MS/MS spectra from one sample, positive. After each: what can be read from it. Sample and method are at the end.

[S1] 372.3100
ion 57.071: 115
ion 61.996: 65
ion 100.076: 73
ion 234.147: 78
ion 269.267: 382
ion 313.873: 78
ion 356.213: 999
Ion formula probably C21H42NO4+. This scan alone may not settle the call. Observed at 6.0 min.

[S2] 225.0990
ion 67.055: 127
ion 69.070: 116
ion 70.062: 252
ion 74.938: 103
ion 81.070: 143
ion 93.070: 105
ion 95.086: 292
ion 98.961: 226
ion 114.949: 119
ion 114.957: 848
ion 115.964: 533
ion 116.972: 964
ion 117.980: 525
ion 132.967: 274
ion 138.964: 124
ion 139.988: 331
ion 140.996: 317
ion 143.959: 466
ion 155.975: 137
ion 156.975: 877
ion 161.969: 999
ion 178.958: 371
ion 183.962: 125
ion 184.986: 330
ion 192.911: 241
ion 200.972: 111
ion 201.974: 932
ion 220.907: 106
Reads as inorganic or metal-containing ion. This scan alone may not settle the call. Confidence 0.78. Observed at 6.1 min.

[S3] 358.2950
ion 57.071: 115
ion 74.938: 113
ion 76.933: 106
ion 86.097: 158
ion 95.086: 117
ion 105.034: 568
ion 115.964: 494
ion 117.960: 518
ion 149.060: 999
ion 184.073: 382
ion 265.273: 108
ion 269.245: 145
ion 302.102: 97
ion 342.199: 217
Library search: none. Formula: undetermined. Observed at 6.4 min.

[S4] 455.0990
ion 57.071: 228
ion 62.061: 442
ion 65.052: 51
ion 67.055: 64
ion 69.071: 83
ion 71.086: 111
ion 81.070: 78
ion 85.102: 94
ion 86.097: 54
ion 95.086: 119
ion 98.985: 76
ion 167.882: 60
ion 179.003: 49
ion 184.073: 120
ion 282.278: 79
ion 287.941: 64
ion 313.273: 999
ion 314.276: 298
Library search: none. Formula: undetermined. Observed at 6.5 min.

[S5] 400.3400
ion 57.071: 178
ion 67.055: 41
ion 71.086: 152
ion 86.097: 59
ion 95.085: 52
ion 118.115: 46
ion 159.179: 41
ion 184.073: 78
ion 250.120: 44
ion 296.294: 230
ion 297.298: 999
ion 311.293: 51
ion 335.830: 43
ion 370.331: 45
Ion formula C23H46NO4+; adduct and structure open. This scan alone may not settle the call. Observed at 6.5 min.

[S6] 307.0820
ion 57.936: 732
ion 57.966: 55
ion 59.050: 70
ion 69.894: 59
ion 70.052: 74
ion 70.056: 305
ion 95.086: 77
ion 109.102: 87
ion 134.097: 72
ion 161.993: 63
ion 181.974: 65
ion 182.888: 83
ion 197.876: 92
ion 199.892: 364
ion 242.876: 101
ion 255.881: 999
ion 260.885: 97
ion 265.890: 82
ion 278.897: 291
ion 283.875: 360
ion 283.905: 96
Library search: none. Formula: undetermined. Observed at 6.6 min.

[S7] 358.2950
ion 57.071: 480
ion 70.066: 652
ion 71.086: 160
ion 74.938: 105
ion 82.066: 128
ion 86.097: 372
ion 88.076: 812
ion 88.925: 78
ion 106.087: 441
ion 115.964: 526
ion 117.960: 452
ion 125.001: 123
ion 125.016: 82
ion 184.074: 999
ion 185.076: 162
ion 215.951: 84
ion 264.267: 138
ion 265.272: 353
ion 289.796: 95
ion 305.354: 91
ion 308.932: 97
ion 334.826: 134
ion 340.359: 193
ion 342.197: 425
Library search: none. Formula: undetermined. Observed at 6.8 min.

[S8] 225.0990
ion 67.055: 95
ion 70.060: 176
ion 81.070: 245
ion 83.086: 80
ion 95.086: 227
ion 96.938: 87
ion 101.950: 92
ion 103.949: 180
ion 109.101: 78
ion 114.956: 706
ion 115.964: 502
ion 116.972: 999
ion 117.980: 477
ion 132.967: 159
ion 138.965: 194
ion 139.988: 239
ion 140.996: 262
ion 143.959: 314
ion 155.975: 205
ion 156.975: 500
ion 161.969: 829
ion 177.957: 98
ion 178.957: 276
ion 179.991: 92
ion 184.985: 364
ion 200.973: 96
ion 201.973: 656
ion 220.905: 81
Reads as inorganic or metal-containing ion. This scan alone may not settle the call. Confidence 0.78. Observed at 6.9 min.

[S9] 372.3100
ion 55.055: 175 C4H7+
ion 57.071: 222 C4H9+
ion 67.055: 122 C5H7+
ion 69.071: 244 C5H9+
ion 70.066: 224
ion 71.086: 123 C5H11+
ion 81.070: 260 C6H9+
ion 83.086: 234 C6H11+
ion 85.102: 52 C6H13+
ion 86.097: 31
ion 88.076: 999
ion 93.070: 37
ion 95.086: 229 C7H11+
ion 97.102: 180 C7H13+
ion 106.087: 238
ion 107.086: 37
ion 109.102: 54 C8H13+
ion 111.117: 41 C8H15+
ion 283.263: 365 C18H35O2+
ion 311.295: 251 C20H39O2+
ion 319.299: 108
ion 336.326: 106
ion 354.336: 98
ion 356.212: 51
Ion formula probably C21H42NO4+. Confidence 0.77. Observed at 7.0 min.

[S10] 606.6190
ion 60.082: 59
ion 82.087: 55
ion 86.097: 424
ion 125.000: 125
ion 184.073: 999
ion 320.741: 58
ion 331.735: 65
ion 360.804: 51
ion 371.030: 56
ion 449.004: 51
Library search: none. Formula: undetermined. Observed at 7.0 min.

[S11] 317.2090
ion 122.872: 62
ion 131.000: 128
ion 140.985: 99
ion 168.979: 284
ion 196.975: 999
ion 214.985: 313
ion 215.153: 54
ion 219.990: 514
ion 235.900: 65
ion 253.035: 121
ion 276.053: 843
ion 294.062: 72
Ion formula probably C20H29O3+. This scan alone may not settle the call. Much of the strong signal is not assigned to this ion. Observed at 7.2 min.

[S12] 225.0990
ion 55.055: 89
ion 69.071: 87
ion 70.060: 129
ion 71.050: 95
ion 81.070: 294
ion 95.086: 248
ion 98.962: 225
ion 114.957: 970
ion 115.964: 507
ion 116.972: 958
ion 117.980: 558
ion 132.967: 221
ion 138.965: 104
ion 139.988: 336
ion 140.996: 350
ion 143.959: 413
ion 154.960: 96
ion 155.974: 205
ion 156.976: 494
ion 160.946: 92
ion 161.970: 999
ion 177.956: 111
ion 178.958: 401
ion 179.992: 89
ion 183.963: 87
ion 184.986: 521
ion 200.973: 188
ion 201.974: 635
Reads as inorganic or metal-containing ion. This scan alone may not settle the call. Confidence 0.78. Observed at 7.3 min.

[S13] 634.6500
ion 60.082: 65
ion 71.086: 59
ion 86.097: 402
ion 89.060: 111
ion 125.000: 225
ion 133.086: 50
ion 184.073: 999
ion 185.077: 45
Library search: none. Formula: undetermined. Observed at 7.3 min.

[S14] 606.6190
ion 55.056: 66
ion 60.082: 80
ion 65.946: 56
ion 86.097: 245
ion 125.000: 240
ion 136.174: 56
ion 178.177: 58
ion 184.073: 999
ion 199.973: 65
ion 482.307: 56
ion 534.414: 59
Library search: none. Formula: undetermined. Observed at 7.4 min.

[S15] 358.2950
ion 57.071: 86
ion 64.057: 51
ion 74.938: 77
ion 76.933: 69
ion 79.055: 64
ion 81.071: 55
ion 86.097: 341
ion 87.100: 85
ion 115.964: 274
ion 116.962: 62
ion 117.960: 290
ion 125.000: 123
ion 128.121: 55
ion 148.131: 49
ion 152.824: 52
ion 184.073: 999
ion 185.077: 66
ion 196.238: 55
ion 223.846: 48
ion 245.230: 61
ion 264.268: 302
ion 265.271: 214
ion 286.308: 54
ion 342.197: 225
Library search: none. Formula: undetermined. Observed at 7.4 min.

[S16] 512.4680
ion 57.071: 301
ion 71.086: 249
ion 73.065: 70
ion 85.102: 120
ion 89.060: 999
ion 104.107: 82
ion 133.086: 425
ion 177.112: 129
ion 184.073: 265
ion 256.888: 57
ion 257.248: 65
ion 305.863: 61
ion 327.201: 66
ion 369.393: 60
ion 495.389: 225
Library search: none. Formula: undetermined. Observed at 7.5 min.

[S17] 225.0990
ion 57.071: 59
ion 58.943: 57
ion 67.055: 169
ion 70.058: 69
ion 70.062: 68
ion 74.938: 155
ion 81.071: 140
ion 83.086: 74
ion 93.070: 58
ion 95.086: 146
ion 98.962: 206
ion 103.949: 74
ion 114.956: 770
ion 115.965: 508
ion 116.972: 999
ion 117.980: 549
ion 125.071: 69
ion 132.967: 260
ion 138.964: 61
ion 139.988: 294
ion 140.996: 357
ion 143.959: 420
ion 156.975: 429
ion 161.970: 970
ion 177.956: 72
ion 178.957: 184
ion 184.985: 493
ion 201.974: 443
Reads as inorganic or metal-containing ion. This scan alone may not settle the call. Confidence 0.78. Observed at 7.7 min.

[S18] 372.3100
ion 57.071: 161 C4H9+
ion 71.086: 105 C5H11+
ion 73.029: 119 C3H5O2+
ion 95.085: 120 C7H11+
ion 106.086: 94 C4H12NO2+
ion 110.870: 91
ion 116.071: 437 C5H10NO2+
ion 184.073: 186
ion 185.154: 86 C11H21O2+
ion 222.244: 86
ion 224.805: 85
ion 229.270: 96
ion 283.263: 999 C18H35O2+
ion 356.211: 214
Ion formula probably C21H42NO4+. Confidence 0.68. Observed at 8.1 min.

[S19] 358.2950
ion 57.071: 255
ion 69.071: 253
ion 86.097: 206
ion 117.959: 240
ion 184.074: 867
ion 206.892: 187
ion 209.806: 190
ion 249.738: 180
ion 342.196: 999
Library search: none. Formula: undetermined. Observed at 8.3 min.

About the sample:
Mass spectrometer: Q Exactive
Study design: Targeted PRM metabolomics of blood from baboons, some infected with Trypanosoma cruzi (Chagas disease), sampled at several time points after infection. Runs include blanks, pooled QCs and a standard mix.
Run type: blank
Method: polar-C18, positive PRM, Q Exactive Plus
Data set: Massive UTEP BB Pos PRM 04192019
